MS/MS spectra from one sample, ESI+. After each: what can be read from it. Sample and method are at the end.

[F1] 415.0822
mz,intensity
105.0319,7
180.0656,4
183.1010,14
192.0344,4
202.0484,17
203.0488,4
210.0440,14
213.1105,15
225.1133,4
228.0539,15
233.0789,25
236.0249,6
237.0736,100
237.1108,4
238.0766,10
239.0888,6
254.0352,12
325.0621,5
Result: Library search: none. Tentative formulas, best first: C16H19N2O9S+ 0.30. RT 86 s.

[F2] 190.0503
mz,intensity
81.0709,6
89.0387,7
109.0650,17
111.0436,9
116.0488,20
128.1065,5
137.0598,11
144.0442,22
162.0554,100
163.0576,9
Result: Likely Kynurenic acid, O=C(O)c1cc(=O)c2ccccc2[nH]1 (C10H7NO3, [M+H]+). Confidence 0.76. RT 70 s.
Possible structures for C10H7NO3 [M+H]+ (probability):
  76% Kynurenic acid, O=C(O)c1cc(=O)c2ccccc2[nH]1
  5% 8-hydroxy-2-quinolinecarboxylic acid, O=C(O)c1ccc2cccc(O)c2n1
  19% not listed
Assigned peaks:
  162.0554 C9H8NO2+
  144.0442 C9H6NO+
  116.0488 C8H6N+
  89.0387 C7H5+

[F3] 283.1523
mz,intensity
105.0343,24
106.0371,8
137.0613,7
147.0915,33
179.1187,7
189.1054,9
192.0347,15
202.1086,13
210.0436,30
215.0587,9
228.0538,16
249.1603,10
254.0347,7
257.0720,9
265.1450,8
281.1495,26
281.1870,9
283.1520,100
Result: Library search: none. No formula scored well. RT 88 s.

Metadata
Source: Homo sapiens
Acquired on: impact
Material: Stool
Method: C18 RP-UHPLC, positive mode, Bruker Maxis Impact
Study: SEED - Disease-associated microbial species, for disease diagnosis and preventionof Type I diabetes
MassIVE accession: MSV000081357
